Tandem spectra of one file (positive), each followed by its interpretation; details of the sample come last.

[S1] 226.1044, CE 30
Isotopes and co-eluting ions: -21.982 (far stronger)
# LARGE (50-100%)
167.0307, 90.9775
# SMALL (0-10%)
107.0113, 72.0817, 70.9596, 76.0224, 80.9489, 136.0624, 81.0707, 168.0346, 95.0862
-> Tentative composition C9H17NNaO4+. Observed at 92 s.

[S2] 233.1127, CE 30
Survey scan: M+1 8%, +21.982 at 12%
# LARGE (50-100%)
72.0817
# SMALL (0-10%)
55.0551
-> [M+H]+ of C9H16N2O5; probably H-val-asp-oh, CC(C)C(N)C(=O)NC(CC(=O)O)C(=O)O or a near isomer. Likely class: Carboxylic acids and derivatives. Observed at 92 s.
Peak formulas, by exact mass: 72.0817 C4H10N+; 55.0551 C4H7+
Possible structures for C9H16N2O5 [M+H]+ (probability): H-val-asp-oh, CC(C)C(N)C(=O)NC(CC(=O)O)C(=O)O 0.72; none of these 0.28

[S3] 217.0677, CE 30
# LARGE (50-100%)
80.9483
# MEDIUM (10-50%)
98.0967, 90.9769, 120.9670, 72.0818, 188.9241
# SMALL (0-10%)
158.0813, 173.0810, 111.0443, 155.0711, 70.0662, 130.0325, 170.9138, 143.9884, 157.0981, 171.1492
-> Tentative composition C7H14NaO6+. This spectrum alone may not be enough to confirm it. Some main peaks are unassigned, so the spectrum may be mixed. Observed at 93 s.

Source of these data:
Species: Homo sapiens
Mass spectrometer: Agilent 6545 QTOF
Preparation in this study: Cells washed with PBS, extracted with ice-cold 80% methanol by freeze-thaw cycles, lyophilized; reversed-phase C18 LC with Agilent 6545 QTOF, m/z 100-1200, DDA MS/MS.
Genotype: KDM2B knockdown (shKDM2B)
Strain: MDA-MB-231
Extract: 80% methanol
Material: breast cancer cells
Run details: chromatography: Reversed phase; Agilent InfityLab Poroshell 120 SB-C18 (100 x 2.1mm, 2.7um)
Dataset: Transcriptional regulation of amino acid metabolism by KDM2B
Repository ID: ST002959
